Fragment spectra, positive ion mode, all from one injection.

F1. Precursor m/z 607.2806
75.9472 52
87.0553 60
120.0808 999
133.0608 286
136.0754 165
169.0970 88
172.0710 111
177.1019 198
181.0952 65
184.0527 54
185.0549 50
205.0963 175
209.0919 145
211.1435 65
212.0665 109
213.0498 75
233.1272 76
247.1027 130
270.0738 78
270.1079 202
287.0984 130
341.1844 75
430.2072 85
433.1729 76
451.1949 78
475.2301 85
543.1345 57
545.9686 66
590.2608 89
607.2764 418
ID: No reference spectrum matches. No confident formula. By mass alone: 172.0710 C6H10N3O3+, 120.0808 C8H10N+, 87.0553 C3H7N2O+. It comes off at 3.0 min.

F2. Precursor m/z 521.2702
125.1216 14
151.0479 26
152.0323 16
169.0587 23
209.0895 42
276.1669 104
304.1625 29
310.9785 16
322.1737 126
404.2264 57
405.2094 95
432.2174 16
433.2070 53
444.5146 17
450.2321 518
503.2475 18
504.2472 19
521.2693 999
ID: Ion C22H38N6NaO7+, likely [M+Na]+ of C22H38N6O7; structure open. This ion alone may not settle the call. It comes off at 2.7 min.
Fragment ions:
- 151.0479 C5H8N2NaO2+
- 169.0587 C5H10N2NaO3+
- 209.0895 C8H14N2NaO3+
- 276.1669 C10H22N5O4+
- 404.2264 C18H31N5NaO4+ (loss of C4H7NO3)
- 450.2321 C19H33N5NaO6+ (loss of C3H5NO)
- 521.2693 C22H38N6NaO7+ (precursor)

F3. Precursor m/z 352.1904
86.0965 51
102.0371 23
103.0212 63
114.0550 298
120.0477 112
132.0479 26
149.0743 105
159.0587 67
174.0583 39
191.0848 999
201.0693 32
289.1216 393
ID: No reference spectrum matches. Candidate ion formulas, none certain: C14H30N3O5S+ (96% of fragment height). If right, neutral C14H29N3O5S, [M+H]+. Assuming C14H30N3O5S+: fragments: 289.1216 C12H21N2O4S+, 191.0848 C7H15N2O2S+, 159.0587 C6H11N2OS+, 149.0743 C5H13N2OS+, 120.0477 C4H10NOS+, 114.0550 C5H8NO2+, 103.0212 C4H7OS+, 86.0965 C5H12N+. It comes off at 2.7 min.

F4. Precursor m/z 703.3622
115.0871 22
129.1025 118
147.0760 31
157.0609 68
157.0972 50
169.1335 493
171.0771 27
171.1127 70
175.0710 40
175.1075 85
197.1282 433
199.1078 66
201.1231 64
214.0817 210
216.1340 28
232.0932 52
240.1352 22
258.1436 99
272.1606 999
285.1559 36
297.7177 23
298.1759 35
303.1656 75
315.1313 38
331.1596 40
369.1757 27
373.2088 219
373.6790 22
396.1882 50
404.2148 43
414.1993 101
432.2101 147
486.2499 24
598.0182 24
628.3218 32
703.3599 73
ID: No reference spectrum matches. No confident formula. By mass alone: 157.0609 C6H9N2O3+, 129.1025 C6H13N2O+. It comes off at 2.9 min.

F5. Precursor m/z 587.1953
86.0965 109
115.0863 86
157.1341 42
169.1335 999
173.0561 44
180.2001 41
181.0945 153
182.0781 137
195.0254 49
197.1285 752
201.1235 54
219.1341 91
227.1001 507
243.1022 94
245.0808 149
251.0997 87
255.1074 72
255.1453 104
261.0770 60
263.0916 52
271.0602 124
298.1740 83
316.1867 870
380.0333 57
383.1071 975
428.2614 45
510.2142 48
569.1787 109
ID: Tentative composition C22H36KN4O12+. This ion alone may not settle the call. It comes off at 2.9 min.
Fragment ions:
- 86.0965 C5H12N+
- 115.0863 C5H11N2O+
- 157.1341 C8H17N2O+
- 169.1335 C9H17N2O+
- 173.0561 C6H9N2O4+
- 182.0781 C4H12N3O5+
- 195.0254 C4H7N2O7+
- 197.1285 C10H17N2O2+
- 201.1235 C9H17N2O3+
- 219.1341 C9H19N2O4+
- 243.1022 C15H15O3+
- 251.0997 C7H15N4O6+
- 255.1074 C9H19O8+
- 255.1453 C11H19N4O3+
- 316.1867 C14H26N3O5+
- 380.0333 C9H15KN3O11+

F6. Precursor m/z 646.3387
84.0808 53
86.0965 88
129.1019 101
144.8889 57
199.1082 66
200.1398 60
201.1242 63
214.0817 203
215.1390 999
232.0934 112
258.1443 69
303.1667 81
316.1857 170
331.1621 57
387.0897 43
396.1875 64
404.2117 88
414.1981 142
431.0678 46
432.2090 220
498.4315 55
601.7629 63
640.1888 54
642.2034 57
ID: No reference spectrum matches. No confident formula. By mass alone: 86.0965 C5H12N+, 84.0808 C5H10N+. It comes off at 3.0 min.

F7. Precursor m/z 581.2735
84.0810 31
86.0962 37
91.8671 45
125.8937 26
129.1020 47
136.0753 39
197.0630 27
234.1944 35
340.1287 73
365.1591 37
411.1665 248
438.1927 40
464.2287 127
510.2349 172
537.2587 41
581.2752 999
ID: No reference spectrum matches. No confident formula. By mass alone: 86.0962 C5H12N+, 84.0810 C5H10N+. It comes off at 3.0 min.

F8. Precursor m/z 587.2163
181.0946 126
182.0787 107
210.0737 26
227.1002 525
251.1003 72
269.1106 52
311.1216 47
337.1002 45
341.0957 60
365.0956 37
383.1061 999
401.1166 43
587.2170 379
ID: [M+Na]+ of C22H36N4O13, probably Aerobactin, CC(=O)N(O)CCCCC(NC(=O)CC(O)(CC(=O)NC(CCCCN(O)C(C)=O)C(=O)O)C(=O)O)C(=O)O. It comes off at 3.1 min.
Structure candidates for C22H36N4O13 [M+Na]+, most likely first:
- Aerobactin, CC(=O)N(O)CCCCC(NC(=O)CC(O)(CC(=O)NC(CCCCN(O)C(C)=O)C(=O)O)C(=O)O)C(=O)O 0.74
- CC(=O)N(O)CCCCC(NC(=O)CC(O)(CC(=O)O)C(=O)NC(CCCCN(O)C(C)=O)C(=O)O)C(=O)O (in silico) 0.03
- other 0.23
Fragment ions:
- 181.0946 C7H14N2NaO2+
- 182.0787 C7H13NNaO3+
- 227.1002 C8H16N2NaO4+
- 251.1003 C10H16N2NaO4+
- 311.1216 C12H20N2NaO6+
- 587.2170 C22H36N4NaO13+ (precursor)

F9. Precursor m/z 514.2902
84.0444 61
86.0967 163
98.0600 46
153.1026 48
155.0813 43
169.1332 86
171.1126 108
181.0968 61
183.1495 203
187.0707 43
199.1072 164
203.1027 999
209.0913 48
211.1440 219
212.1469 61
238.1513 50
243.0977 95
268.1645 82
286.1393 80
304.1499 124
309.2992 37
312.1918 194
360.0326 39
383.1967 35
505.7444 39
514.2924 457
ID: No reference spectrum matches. No confident formula. By mass alone: 86.0967 C5H12N+, 84.0444 C4H6NO+. It comes off at 2.9 min.

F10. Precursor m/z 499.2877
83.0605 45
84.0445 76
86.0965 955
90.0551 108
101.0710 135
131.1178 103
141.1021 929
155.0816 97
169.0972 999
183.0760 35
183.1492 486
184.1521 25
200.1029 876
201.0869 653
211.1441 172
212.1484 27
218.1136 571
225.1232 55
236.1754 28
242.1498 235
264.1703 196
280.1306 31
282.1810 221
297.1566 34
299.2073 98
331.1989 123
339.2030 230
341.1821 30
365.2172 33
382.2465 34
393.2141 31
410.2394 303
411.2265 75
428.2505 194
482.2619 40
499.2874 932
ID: Ion C22H39N6O7+, likely [M+H]+ of C22H38N6O7; structure open. It comes off at 2.7 min.
Structure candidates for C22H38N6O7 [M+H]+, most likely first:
- CC(C)CC(NC(=O)C1CCCN1C(=O)C(C)N)C(=O)NC(CCC(N)=O)C(=O)NC(C)C(=O)O (in silico) 0.13
- other 0.87
Fragment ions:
- 83.0605 C4H7N2+
- 84.0445 C4H6NO+
- 86.0965 C5H12N+
- 90.0551 C3H8NO2+
- 101.0710 C4H9N2O+
- 131.1178 C6H15N2O+
- 141.1021 C7H13N2O+
- 155.0816 C7H11N2O2+
- 169.0972 C8H13N2O2+
- 183.1492 C10H19N2O+
- 200.1029 C8H14N3O3+
- 201.0869 C8H13N2O4+
- 211.1441 C11H19N2O2+
- 218.1136 C8H16N3O4+
- 225.1232 C11H17N2O3+
- 242.1498 C11H20N3O3+
- 264.1703 C14H22N3O2+
- 282.1810 C14H24N3O3+
- 299.2073 C14H27N4O3+
- 339.2030 C16H27N4O4+ (loss of C6H12N2O3)
- 410.2394 C19H32N5O5+ (loss of C3H7NO2)
- 428.2505 C19H34N5O6+ (loss of C3H5NO)
- 482.2619 C22H36N5O7+ (loss of NH3)
- 499.2874 C22H39N6O7+ (precursor)

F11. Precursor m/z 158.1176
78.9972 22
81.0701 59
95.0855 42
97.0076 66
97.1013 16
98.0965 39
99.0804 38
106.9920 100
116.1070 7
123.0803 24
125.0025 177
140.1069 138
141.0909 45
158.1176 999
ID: Ion formula C8H16NO2+; adduct and structure open. It comes off at 2.9 min.
Fragment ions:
- 81.0701 C6H9+ (loss of C2H7NO2)
- 95.0855 C7H11+ (loss of CH5NO2)
- 97.1013 C7H13+ (loss of CH3NO2)
- 98.0965 C6H12N+ (loss of C2H4O2)
- 99.0804 C6H11O+ (loss of C2H5NO)
- 116.1070 C6H14NO+ (loss of C2H2O)
- 123.0803 C8H11O+ (loss of H2O + NH3)
- 140.1069 C8H14NO+ (loss of H2O)
- 141.0909 C8H13O2+ (loss of NH3)
- 158.1176 C8H16NO2+ (precursor)

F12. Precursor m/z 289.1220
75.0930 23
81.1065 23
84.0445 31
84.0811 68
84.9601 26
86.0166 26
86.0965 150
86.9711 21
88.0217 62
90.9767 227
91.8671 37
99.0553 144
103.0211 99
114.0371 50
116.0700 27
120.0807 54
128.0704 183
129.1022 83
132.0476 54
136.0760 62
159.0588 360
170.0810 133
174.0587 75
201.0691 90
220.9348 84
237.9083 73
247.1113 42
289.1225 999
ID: Tentative composition C12H21N2O4S+. It comes off at 3.0 min.
Fragment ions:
- 84.0445 C4H6NO+
- 84.0811 C5H10N+
- 86.0965 C5H12N+
- 88.0217 C3H6NS+
- 99.0553 C4H7N2O+ (loss of C8H14O3S)
- 103.0211 C4H7OS+ (loss of C8H14N2O3)
- 114.0371 C5H8NS+ (loss of C7H13NO4)
- 116.0700 C5H10NO2+ (loss of C7H11NO2S)
- 120.0807 C8H10N+ (loss of C4H11NO4S)
- 128.0704 C6H10NO2+ (loss of C6H11NO2S)
- 129.1022 C6H13N2O+ (loss of C6H8O3S)
- 132.0476 C5H10NOS+ (loss of C7H11NO3)
- 136.0760 C8H10NO+ (loss of C4H11NO3S)
- 159.0588 C6H11N2OS+ (loss of C6H10O3)
- 170.0810 C8H12NO3+ (loss of C4H9NOS)
- 174.0587 C7H12NO2S+ (loss of C5H9NO2)
- 201.0691 C8H13N2O2S+ (loss of C4H8O2)
- 247.1113 C10H19N2O3S+ (loss of C2H2O)
- 289.1225 C12H21N2O4S+ (precursor)

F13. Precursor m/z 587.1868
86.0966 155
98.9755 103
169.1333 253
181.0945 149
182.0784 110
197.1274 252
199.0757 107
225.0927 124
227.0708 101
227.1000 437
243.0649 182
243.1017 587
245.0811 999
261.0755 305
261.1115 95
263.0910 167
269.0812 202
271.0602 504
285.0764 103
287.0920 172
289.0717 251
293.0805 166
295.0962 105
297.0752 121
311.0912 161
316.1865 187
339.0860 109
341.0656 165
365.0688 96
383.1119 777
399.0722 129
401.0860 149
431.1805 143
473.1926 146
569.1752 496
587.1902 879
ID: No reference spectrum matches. Candidate ion formulas, none certain: C28H31N2O12+ (91% of fragment height). If right, neutral C28H30N2O12, [M+H]+. Assuming C28H31N2O12+: fragments: 569.1752 C28H29N2O11+, 473.1926 C24H29N2O8+, 431.1805 C22H27N2O7+, 401.0860 C20H17O9+, 399.0722 C20H15O9+, 383.1119 C21H19O7+, 341.0656 C18H13O7+, 339.0860 C19H15O6+, 311.0912 C18H15O5+, 297.0752 C17H13O5+, 295.0962 C18H15O4+, 293.0805 C18H13O4+, 289.0717 C15H13O6+, 287.0920 C16H15O5+, 285.0764 C16H13O5+, 271.0602 C15H11O5+, 269.0812 C16H13O4+, 263.0910 C14H15O5+, 261.1115 C15H17O4+, 261.0755 C14H13O5+, 245.0811 C14H13O4+, 243.1017 C15H15O3+, 243.0649 C14H11O4+, 227.0708 C14H11O3+, 199.0757 C13H11O2+, 169.1333 C9H17N2O+, 86.0966 C5H12N+. Precursor loses H2O to 569.1752. It comes off at 2.9 min.

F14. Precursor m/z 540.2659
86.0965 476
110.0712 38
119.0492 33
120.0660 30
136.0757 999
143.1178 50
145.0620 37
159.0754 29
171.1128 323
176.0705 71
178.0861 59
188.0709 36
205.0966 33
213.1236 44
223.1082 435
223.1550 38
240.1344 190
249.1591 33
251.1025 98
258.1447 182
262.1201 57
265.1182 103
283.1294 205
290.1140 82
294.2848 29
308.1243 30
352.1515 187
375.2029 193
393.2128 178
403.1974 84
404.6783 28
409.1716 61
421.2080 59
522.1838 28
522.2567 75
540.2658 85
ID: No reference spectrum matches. No confident formula. By mass alone: 136.0757 C8H10NO+, 86.0965 C5H12N+. It comes off at 2.8 min.

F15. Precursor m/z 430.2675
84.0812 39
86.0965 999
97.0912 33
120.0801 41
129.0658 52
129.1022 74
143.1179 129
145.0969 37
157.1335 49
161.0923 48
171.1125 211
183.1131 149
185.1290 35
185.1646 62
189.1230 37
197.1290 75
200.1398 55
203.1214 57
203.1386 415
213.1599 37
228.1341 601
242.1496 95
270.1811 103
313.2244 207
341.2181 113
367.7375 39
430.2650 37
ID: Tentative composition C19H36N5O6+. The call may need more than this one scan. It comes off at 3.0 min.
Fragment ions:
- 86.0965 C5H12N+
- 120.0801 C8H10N+
- 129.0658 C5H9N2O2+
- 129.1022 C6H13N2O+
- 143.1179 C7H15N2O+
- 157.1335 C8H17N2O+
- 161.0923 C6H13N2O3+
- 171.1125 C8H15N2O2+
- 183.1131 C9H15N2O2+
- 185.1646 C10H21N2O+
- 197.1290 C10H17N2O2+
- 200.1398 C9H18N3O2+
- 203.1386 C9H19N2O3+
- 228.1341 C10H18N3O3+
- 242.1496 C11H20N3O3+ (loss of C8H16N2O3)
- 270.1811 C13H24N3O3+ (loss of C6H12N2O3)
- 313.2244 C15H29N4O3+ (loss of C4H7NO3)
- 341.2181 C16H29N4O4+ (loss of C3H7NO2)
- 430.2650 C19H36N5O6+ (precursor)

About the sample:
Organism: Escherichia coli
Instrument: Q Exactive
Preparation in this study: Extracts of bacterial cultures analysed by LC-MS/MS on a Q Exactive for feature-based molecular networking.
Sample metadata: strain: Nissle
Title: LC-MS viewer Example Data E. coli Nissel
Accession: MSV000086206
